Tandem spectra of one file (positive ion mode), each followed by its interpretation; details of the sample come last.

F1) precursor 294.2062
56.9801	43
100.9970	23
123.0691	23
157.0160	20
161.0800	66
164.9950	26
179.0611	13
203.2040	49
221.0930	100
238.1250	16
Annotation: Ion formula probably C17H28NO3+. Much of the strong signal is not assigned to this ion. Retention time: 47.1 min.

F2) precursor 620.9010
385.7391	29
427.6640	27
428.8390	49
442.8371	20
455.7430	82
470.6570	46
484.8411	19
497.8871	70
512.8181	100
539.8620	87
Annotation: Reads as inorganic or metal-containing ion. Retention time: 47.1 min.

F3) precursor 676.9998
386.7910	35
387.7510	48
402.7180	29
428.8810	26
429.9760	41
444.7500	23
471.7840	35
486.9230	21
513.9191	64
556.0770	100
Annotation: Reads as inorganic or metal-containing ion. Retention time: 47.1 min.

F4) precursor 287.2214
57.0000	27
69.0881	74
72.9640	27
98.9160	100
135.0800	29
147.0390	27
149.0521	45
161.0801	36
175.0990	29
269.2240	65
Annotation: Not annotated. Retention time: 47.1 min.

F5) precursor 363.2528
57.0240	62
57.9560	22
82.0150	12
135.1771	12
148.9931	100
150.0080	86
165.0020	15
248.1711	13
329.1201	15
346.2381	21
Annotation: Ion formula probably C22H35O4+. Much of the strong signal is not assigned to this ion. Retention time: 47.1 min.

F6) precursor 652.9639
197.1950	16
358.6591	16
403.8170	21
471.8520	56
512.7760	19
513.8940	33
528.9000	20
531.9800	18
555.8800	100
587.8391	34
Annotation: Reads as inorganic or metal-containing ion. Retention time: 47.1 min.

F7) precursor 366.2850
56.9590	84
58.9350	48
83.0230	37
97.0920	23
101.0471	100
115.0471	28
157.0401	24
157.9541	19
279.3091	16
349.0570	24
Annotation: Unknown. Retention time: 47.1 min.

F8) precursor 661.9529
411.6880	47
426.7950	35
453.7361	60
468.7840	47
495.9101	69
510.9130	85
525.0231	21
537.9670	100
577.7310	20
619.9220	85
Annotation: Reads as inorganic or metal-containing ion. Retention time: 47.1 min.

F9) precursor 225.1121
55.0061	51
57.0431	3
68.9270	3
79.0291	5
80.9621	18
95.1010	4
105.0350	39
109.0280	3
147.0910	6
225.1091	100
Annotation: Unassigned. Retention time: 47.1 min.

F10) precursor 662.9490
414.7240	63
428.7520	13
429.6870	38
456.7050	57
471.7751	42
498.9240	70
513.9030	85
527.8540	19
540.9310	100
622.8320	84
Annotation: Reads as inorganic or metal-containing ion. Retention time: 47.1 min.

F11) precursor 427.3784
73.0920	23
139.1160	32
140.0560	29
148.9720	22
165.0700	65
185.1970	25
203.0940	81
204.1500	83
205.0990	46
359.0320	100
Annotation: Ion formula probably C26H51O4+. Much of the strong signal is not assigned to this ion. Retention time: 47.1 min.

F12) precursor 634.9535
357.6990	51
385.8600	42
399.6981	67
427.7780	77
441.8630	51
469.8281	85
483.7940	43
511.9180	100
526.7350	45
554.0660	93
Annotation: Reads as inorganic or metal-containing ion. Retention time: 47.1 min.

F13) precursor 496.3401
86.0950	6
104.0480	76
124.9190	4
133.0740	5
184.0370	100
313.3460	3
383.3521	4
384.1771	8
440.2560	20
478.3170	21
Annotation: The ion is C24H51NO7P+. This scan alone may not settle the call. Retention time: 47.1 min.

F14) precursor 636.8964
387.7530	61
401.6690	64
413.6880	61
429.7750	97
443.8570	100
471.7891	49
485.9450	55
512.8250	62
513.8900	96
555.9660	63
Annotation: Reads as inorganic or metal-containing ion. Retention time: 47.1 min.

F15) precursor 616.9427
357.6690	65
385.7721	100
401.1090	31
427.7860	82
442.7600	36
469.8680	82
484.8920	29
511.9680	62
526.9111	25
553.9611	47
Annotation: Reads as inorganic or metal-containing ion. Retention time: 47.1 min.

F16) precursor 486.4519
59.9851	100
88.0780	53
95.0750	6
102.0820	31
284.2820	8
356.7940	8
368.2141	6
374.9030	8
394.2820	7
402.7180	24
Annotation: Ion formula probably C29H60NO4+. Retention time: 47.1 min.

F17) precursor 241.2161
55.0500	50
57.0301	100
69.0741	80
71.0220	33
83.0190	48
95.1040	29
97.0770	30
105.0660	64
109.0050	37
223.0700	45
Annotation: Ion formula probably C15H29O2+. Much of the strong signal is not assigned to this ion. Retention time: 47.1 min.

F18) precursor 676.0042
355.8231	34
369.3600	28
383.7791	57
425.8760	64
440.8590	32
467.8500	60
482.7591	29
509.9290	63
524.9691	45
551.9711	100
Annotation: Reads as inorganic or metal-containing ion. Retention time: 47.1 min.

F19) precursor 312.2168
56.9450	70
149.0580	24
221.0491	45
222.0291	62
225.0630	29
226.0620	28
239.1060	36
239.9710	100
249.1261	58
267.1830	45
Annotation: Ion formula probably C17H30NO4+. Much of the strong signal is not assigned to this ion. Retention time: 47.1 min.

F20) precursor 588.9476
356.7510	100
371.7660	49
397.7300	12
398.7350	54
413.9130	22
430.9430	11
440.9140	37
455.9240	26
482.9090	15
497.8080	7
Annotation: Reads as inorganic or metal-containing ion. Retention time: 47.1 min.

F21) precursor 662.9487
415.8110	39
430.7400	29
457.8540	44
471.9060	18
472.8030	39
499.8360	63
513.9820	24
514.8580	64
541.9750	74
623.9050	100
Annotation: Reads as inorganic or metal-containing ion. Retention time: 47.1 min.

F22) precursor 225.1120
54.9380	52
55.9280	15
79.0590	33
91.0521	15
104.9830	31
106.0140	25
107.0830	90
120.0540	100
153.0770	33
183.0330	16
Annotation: The ion is C12H17O4+. This scan alone may not settle the call. Much of the strong signal is not assigned to this ion. Retention time: 47.1 min.

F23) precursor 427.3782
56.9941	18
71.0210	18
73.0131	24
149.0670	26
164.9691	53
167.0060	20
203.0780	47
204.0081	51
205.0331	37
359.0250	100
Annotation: The ion is C26H51O4+. This scan alone may not settle the call. Much of the strong signal is not assigned to this ion. Retention time: 47.1 min.

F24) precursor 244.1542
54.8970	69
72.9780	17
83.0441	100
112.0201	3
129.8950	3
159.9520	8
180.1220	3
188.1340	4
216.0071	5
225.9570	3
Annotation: Ion formula probably C12H22NO4+. Much of the strong signal is not assigned to this ion. Retention time: 47.1 min.

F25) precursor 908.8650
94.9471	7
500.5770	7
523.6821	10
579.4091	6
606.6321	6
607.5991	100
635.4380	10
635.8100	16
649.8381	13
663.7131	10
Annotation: Ion formula probably C57H114NO6+. Retention time: 47.1 min.

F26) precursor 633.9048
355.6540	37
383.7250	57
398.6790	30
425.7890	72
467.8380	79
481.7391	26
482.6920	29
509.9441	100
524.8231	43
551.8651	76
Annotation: Reads as inorganic or metal-containing ion. Retention time: 47.1 min.

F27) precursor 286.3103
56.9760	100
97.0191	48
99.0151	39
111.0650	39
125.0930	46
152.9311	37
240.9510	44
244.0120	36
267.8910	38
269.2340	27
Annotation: Ion formula probably C18H40NO+. Much of the strong signal is not assigned to this ion. Retention time: 47.1 min.

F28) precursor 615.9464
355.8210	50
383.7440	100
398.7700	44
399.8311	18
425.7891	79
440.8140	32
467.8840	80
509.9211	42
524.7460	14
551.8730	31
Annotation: Reads as inorganic or metal-containing ion. Retention time: 47.1 min.

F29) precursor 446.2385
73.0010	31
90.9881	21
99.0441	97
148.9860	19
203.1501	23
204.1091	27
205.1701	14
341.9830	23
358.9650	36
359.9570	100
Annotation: Ion formula probably C21H36NO9+. Much of the strong signal is not assigned to this ion. Retention time: 47.1 min.

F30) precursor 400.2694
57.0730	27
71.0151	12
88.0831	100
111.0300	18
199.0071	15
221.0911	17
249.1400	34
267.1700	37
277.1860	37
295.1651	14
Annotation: Ion formula probably C21H38NO6+. This scan alone may not settle the call. Much of the strong signal is not assigned to this ion. Retention time: 47.1 min.

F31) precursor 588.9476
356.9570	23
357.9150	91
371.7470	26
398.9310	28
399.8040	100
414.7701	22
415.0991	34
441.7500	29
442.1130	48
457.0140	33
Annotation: Reads as inorganic or metal-containing ion. Retention time: 47.2 min.

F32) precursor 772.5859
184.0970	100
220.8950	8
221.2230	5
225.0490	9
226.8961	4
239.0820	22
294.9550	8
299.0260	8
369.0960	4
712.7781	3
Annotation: Fragment formulas: 239.0820 C12H16O3P+, 184.0970 C9H14NO3+. Tentatively the lipid PE 38:2 (C43H82NO8P, [M+H]+). Retention time: 47.2 min.

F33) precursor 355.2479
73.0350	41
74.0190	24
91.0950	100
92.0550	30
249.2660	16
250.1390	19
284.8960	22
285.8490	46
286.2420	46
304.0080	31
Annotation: Reads as siloxane background ion. This scan alone may not settle the call. Retention time: 47.2 min.

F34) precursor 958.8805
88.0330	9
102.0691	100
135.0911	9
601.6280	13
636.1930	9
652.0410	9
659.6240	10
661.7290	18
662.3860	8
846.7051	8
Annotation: Ion formula probably C61H116NO6+. Much of the strong signal is not assigned to this ion. Retention time: 47.2 min.

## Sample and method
Organism or sample type: Homo sapiens
Instrument: Orbitrap Eclipse
Preparation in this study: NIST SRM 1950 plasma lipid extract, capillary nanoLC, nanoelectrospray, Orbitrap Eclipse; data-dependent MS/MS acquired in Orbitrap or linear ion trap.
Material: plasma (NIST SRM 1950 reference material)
Method: MS/MS in quadrupole linear ion trap
Title: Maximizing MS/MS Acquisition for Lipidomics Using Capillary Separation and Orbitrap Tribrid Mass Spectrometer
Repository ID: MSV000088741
